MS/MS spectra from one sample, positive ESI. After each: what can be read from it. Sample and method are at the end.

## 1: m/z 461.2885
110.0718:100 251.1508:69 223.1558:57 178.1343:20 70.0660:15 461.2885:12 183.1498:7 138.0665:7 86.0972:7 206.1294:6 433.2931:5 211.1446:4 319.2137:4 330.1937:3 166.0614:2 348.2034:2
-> By mass alone: 138.0665 C6H8N3O+, 110.0718 C5H8N3+, 86.0972 C5H12N+. Ranked ion formulas (unconfirmed): C23H37N6O4+, score 0.13. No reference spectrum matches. RT = 9.9 min

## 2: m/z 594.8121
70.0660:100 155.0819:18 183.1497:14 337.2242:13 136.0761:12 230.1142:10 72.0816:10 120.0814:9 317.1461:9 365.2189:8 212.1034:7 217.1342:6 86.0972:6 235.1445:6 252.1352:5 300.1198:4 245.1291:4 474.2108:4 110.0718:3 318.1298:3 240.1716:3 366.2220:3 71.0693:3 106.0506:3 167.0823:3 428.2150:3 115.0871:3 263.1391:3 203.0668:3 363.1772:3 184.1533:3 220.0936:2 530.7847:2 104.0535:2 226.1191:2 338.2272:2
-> By mass alone: 155.0819 C7H11N2O2+, 136.0761 C8H10NO+, 120.0814 C8H10N+, 86.0972 C5H12N+. No confident formula. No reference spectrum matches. RT = 10.0 min

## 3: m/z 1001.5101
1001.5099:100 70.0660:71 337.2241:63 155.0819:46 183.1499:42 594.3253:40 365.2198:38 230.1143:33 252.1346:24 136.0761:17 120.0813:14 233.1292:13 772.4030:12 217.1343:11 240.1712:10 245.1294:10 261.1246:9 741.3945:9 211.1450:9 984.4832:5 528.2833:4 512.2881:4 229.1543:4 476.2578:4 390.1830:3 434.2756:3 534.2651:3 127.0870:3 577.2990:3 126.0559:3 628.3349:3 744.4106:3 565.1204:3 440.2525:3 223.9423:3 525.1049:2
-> [M+H]+ of C50H68N10O12; a weak lead is CCC(C)C(NC(=O)C1CCCN1C(=O)CNC(=O)C1CCCN1C(=O)C(Cc1ccccc1)NC(=O)C1CCCN1C(=O)C(N)Cc1ccc(O)cc1)C(=O)N1CCCC1C(=O)NC(CC(N)=O)C(=O)O or something close to it. RT = 9.9 min.
Fragment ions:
  1001.5099: precursor
  565.1204: C22H17N10O9+
  434.2756: C21H40NO8+
  390.1830: C23H24N3O3+
  365.2198: C18H29N4O4+
  261.1246: C14H17N2O3+
  252.1346: C12H18N3O3+
  245.1294: C14H17N2O2+
  240.1712: C12H22N3O2+
  233.1292: C13H17N2O2+
  230.1143: C9H16N3O4+
  217.1343: C13H17N2O+
  211.1450: C11H19N2O2+
  183.1499: C10H19N2O+
  155.0819: C7H11N2O2+
  136.0761: C8H10NO+
  127.0870: C6H11N2O+
  126.0559: C6H8NO2+
  120.0813: C8H10N+
  70.0660: C4H8N+

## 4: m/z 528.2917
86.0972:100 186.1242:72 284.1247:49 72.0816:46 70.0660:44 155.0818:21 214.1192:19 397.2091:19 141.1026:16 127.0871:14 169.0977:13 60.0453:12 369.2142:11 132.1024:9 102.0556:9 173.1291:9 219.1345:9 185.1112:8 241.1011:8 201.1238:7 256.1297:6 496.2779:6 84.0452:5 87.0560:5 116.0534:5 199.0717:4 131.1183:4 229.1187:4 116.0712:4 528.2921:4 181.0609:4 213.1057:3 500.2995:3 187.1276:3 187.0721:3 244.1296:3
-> By mass alone: 173.1291 C8H17N2O2+, 169.0977 C8H13N2O2+, 155.0818 C7H11N2O2+, 141.1026 C7H13N2O+, 132.1024 C6H14NO2+, 127.0871 C6H11N2O+, 102.0556 C4H8NO2+, 87.0560 C3H7N2O+, 86.0972 C5H12N+, 84.0452 C4H6NO+. No confident formula. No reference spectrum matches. RT = 9.9 min

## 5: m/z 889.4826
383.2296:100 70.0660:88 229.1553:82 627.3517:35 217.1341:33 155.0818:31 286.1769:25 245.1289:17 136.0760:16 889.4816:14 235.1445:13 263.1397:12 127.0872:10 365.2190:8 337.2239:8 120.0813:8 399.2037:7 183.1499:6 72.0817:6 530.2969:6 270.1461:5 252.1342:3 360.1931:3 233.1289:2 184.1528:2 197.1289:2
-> [M+H]+ of C46H64N8O10; a weak lead is CCC(C)C(NC(=O)C1CCCN1C(=O)CNC(=O)C1CCCN1C(=O)C(Cc1ccccc1)NC(=O)C1CCCN1C(=O)C(Cc1ccc(O)cc1)NC(=O)C(N)C(C)C)C(=O)O or something close to it. Class: Carboxylic acids and derivatives. RT = 9.9 min.
Chance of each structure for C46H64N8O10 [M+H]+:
  CCC(C)C(NC(=O)C1CCCN1C(=O)CNC(=O)C1CCCN1C(=O)C(Cc1ccccc1)NC(=O)C1CCCN1C(=O)C(Cc1ccc(O)cc1)NC(=O)C(N)C(C)C)C(=O)O (0.23)
  CCC(C)C(NC(=O)C1CCCN1C(=O)CNC(=O)C1CCCN1C(=O)C(Cc1ccccc1)NC(=O)C1CCCN1C(=O)C(NC(=O)C(N)Cc1ccc(O)cc1)C(C)C)C(=O)O (in silico) (0.03)
  something else (0.74)
Fragment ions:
  889.4816: precursor
  627.3517: C32H47N6O7+
  530.2969: C26H44NO10+
  286.1769: C13H24N3O4+
  270.1461: C12H20N3O4+
  263.1397: C14H19N2O3+
  245.1289: C14H17N2O2+
  235.1445: C13H19N2O2+
  229.1553: C11H21N2O3+
  217.1341: C13H17N2O+
  183.1499: C10H19N2O+
  155.0818: C7H11N2O2+
  136.0760: C8H10NO+
  127.0872: C6H11N2O+
  120.0813: C8H10N+
  72.0817: C4H10N+
  70.0660: C4H8N+

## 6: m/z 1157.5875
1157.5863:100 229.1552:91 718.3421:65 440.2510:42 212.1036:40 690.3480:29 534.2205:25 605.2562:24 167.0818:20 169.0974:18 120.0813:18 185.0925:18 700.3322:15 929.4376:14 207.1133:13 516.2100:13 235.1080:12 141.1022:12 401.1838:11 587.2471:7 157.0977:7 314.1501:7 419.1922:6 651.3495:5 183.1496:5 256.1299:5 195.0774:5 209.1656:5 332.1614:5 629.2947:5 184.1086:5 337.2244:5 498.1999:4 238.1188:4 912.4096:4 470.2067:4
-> Ion formula probably C53H81N12O17+. RT = 9.9 min.
Fragment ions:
  1157.5863: precursor
  912.4096: C37H58N11O16+
  337.2244: C17H29N4O3+
  332.1614: C17H22N3O4+
  256.1299: C11H18N3O4+
  238.1188: C11H16N3O3+
  235.1080: C12H15N2O3+
  229.1552: C11H21N2O3+
  212.1036: C9H14N3O3+
  209.1656: C12H21N2O+
  207.1133: C11H15N2O2+
  195.0774: C9H11N2O3+
  185.0925: C8H13N2O3+
  184.1086: C8H14N3O2+
  183.1496: C10H19N2O+
  169.0974: C8H13N2O2+
  167.0818: C8H11N2O2+
  157.0977: C7H13N2O2+
  141.1022: C7H13N2O+
  120.0813: C8H10N+

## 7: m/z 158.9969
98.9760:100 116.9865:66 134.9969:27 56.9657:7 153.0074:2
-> Reads as inorganic or metal-containing ion. RT = 9.9 min

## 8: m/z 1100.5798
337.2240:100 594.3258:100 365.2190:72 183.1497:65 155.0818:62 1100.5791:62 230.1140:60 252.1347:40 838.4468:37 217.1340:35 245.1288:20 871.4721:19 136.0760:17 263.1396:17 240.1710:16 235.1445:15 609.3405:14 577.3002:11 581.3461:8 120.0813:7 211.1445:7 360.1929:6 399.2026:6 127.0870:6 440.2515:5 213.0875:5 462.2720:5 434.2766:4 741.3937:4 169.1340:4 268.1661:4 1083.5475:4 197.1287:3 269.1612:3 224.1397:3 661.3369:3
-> [M+H]+ of C55H77N11O13; a weak lead is CCC(C)C(NC(=O)C1CCCN1C(=O)CNC(=O)C1CCCN1C(=O)C(Cc1ccccc1)NC(=O)C1CCCN1C(=O)C(Cc1ccc(O)cc1)NC(=O)C(N)C(C)C)C(=O)N1CCCC1C(=O)NC(CC(N)=O)C(=O)O or something close to it. Class: Carboxylic acids and derivatives. RT = 9.9 min.
Chance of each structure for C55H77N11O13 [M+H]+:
  CCC(C)C(NC(=O)C1CCCN1C(=O)CNC(=O)C1CCCN1C(=O)C(Cc1ccccc1)NC(=O)C1CCCN1C(=O)C(Cc1ccc(O)cc1)NC(=O)C(N)C(C)C)C(=O)N1CCCC1C(=O)NC(CC(N)=O)C(=O)O (0.55)
  something else (0.45)
Fragment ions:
  1100.5791: precursor
  360.1929: C19H26N3O4+
  268.1661: C13H22N3O3+
  263.1396: C14H19N2O3+
  252.1347: C12H18N3O3+
  245.1288: C14H17N2O2+
  240.1710: C12H22N3O2+
  235.1445: C13H19N2O2+
  230.1140: C9H16N3O4+
  217.1340: C13H17N2O+
  213.0875: C9H13N2O4+
  211.1445: C11H19N2O2+
  183.1497: C10H19N2O+
  169.1340: C9H17N2O+
  155.0818: C7H11N2O2+
  136.0760: C8H10NO+
  127.0870: C6H11N2O+
  120.0813: C8H10N+

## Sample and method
Species: Pseudomonas frederiksbergensis
Mass spectrometer: Q Exactive
Preparation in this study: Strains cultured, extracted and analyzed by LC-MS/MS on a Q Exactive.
This injection: strain: OS210
Study: Tiny Earth JGI strains Batch 1
Keywords: Tiny Earth, JGI, Antibiotic Discovery
Accession: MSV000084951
